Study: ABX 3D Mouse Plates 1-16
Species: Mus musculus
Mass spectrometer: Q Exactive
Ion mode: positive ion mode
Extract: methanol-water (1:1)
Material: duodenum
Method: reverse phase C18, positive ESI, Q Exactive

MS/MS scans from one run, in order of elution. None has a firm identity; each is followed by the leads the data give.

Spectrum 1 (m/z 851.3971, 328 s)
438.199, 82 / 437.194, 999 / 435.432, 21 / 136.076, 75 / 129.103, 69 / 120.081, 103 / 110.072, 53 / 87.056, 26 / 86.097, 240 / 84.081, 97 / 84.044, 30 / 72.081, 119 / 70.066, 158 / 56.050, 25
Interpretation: Fragments with one fitting formula: 86.097 C5H12N+, 72.081 C4H10N+, 70.066 C4H8N+.

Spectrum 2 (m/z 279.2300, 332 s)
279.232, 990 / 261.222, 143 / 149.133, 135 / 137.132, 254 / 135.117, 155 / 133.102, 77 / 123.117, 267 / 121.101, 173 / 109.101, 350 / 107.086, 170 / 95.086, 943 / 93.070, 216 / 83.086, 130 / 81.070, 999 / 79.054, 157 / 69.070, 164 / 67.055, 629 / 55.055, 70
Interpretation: Formula candidates: C16H32NaO2+, score 0.09. Fragments with one fitting formula: 123.117 C9H15+, 109.101 C8H13+, 67.055 C5H7+.

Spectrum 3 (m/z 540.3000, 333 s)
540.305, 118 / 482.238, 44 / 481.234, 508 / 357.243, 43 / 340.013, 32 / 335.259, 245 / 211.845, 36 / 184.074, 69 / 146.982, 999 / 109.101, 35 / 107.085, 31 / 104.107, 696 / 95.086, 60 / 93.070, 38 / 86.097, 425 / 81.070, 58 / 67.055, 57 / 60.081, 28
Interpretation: Fragments with one fitting formula: 104.107 C5H14NO+, 95.086 C7H11+, 86.097 C5H12N+.

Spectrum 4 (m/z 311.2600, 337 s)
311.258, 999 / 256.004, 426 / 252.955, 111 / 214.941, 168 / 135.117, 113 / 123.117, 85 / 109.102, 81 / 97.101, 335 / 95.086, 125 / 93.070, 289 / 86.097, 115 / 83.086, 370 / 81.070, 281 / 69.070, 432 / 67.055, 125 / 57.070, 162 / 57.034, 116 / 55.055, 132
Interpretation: Fragments with one fitting formula: 97.101 C7H13+, 83.086 C6H11+, 69.070 C5H9+.

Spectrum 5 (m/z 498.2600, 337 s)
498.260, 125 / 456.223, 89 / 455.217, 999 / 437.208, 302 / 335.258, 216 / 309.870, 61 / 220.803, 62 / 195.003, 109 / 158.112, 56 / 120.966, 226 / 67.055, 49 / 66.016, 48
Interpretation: A weak lead: LPE 18:3, C23H42NO7P, [M+Na]+.

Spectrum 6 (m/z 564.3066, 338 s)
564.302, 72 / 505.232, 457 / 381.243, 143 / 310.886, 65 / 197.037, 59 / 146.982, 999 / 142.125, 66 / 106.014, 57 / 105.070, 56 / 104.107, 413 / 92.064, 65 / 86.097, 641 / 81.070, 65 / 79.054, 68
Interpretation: Probably LPC 20:5, C28H48NO7P, as [M+Na]+. A better scan would help confirm this.

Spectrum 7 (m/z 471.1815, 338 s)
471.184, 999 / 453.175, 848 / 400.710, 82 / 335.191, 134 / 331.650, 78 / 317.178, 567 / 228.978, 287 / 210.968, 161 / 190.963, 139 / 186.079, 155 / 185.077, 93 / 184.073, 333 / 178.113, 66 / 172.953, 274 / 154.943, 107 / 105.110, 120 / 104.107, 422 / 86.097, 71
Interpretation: Fragments with one fitting formula: 104.107 C5H14NO+, 86.097 C5H12N+.

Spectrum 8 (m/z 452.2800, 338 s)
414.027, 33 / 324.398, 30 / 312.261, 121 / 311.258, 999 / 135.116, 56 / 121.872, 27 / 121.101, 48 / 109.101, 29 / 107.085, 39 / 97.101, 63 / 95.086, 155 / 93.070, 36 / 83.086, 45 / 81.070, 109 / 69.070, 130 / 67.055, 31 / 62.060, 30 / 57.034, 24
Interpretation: The ion is C21H43NO7P+. Class: Glycerophospholipids.

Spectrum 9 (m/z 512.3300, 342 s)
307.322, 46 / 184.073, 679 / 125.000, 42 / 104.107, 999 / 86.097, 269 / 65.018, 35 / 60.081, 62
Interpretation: Fragments with one fitting formula: 104.107 C5H14NO+, 86.097 C5H12N+, 60.081 C3H10N+.

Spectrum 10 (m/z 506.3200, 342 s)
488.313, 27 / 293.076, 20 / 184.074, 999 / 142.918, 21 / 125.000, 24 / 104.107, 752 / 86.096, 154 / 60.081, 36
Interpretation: Formula candidates: C25H45N3NaO6+, score 0.12. Fragments with one fitting formula: 104.107 C5H14NO+, 86.096 C5H12N+.

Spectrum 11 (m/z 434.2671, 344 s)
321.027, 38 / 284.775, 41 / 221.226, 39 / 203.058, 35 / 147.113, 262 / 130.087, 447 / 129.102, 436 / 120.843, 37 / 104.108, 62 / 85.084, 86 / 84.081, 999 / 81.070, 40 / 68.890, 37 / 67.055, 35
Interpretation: A weak lead: CAR 16:2, C23H41NO4, [M+K]+. This ion alone may not settle the call.

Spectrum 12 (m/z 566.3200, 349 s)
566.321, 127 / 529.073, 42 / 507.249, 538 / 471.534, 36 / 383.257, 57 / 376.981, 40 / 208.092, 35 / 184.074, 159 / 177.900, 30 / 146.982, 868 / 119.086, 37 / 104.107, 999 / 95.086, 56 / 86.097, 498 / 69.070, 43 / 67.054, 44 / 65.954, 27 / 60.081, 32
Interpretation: Probably LPC 20:4, C28H50NO7P, as [M+Na]+.

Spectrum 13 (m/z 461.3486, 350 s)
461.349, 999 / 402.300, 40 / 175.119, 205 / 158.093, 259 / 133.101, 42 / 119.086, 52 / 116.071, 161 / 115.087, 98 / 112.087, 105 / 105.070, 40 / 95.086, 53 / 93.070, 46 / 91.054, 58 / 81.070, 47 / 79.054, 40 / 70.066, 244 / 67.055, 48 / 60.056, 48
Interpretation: Probably FA 20:4 amide of arginine, C26H44N4O3, as [M+H]+.

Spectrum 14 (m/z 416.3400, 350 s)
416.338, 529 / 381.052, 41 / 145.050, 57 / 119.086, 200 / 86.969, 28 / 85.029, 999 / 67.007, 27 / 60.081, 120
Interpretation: Fragments with one fitting formula: 119.086 C9H11+, 85.029 C4H5O2+, 60.081 C3H10N+.

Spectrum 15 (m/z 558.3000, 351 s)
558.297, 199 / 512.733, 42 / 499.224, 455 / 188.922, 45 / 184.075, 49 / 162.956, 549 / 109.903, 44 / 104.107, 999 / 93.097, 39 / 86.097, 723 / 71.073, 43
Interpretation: Fragments with one fitting formula: 104.107 C5H14NO+, 86.097 C5H12N+.

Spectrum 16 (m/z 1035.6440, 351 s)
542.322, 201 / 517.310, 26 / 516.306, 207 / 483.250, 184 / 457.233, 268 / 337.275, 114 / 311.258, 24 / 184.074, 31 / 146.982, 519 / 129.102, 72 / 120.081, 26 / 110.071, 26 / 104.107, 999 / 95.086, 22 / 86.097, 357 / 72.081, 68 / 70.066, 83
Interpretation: Probably LPC 18:3, C26H48NO7P, as [2M+H]+. This ion alone may not settle the call.

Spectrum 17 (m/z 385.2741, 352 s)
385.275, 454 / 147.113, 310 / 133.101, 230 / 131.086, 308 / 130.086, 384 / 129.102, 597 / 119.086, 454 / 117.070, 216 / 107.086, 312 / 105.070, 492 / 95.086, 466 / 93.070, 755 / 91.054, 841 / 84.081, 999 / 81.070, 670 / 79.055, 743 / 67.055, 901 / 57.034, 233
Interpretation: Fragments with one fitting formula: 91.054 C7H7+, 84.081 C5H10N+, 67.055 C5H7+.

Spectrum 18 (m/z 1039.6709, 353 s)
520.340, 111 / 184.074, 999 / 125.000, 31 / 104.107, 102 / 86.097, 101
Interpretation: Tentative composition C52H101N2O14P2+.

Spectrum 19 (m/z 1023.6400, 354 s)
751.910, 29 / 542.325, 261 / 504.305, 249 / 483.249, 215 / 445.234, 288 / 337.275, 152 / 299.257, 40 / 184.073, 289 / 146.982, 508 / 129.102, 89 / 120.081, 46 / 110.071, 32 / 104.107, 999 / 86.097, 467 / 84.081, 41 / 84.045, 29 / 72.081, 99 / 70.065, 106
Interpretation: Fragments with one fitting formula: 104.107 C5H14NO+, 86.097 C5H12N+, 70.065 C4H8N+.

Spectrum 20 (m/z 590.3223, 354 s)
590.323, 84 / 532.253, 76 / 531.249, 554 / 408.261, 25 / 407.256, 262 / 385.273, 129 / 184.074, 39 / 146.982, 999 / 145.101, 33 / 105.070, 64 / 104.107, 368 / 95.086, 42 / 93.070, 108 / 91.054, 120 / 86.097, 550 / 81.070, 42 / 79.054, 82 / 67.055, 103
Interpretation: A weak lead: LPC 22:6, C30H50NO7P, [M+Na]+.

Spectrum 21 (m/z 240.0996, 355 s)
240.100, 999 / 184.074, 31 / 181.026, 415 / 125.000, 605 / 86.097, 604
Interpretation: Tentatively C[N+](C)(C)CCOP(=O)(O)OCCC=O or a related isomer (C8H19NO5P, [M]+). Class: Organic phosphoric acids and derivatives.
Chance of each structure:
- Glycero-3-phosphocholine, C[N+](C)(C)CCOP(=O)([O-])OCC(O)CO as [M+H-H2O]+ 0.30
- C[N+](C)(C)CCOP(=O)(O)OCCC=O as [M]+ 0.21
- C[N+](C)(C)CCOP(=O)([O-])OCC1CO1 as [M+H]+ 0.06
- 2-oxopropyl 2-(trimethylazaniumyl)ethyl phosphate, CC(=O)COP(=O)([O-])OCC[N+](C)(C)C as [M]+ 0.06
- not listed 0.37

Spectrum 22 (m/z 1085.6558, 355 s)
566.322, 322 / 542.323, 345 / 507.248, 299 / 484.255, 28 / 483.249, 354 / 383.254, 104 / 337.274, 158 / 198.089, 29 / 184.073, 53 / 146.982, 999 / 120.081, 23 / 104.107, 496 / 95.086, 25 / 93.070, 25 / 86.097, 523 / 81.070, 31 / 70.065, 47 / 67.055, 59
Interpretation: A weak lead: LPC 19:3, C27H50NO7P, [2M+Na]+. This ion alone may not settle the call.

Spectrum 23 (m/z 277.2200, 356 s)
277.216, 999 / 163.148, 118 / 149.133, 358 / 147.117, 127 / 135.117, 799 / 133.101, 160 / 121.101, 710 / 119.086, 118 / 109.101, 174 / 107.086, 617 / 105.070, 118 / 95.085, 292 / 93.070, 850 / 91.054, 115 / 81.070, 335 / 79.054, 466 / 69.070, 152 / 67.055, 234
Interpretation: Formula candidates: C15H33O2S+, score 0.24. Fragments with one fitting formula: 69.070 C5H9+, 67.055 C5H7+.

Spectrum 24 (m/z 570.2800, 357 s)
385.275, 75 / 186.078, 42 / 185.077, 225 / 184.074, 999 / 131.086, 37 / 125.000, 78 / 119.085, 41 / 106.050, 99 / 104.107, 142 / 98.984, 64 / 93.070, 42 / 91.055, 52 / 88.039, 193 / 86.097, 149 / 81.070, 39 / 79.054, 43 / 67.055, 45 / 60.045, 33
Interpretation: A weak lead: LPS 22:6, C28H44NO9P, [M+H]+.

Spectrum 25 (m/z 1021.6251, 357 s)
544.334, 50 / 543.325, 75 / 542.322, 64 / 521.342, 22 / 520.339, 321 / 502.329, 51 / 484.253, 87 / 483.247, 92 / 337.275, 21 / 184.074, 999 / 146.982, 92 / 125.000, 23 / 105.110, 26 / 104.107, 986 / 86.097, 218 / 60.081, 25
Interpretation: Fragments with one fitting formula: 104.107 C5H14NO+, 86.097 C5H12N+.
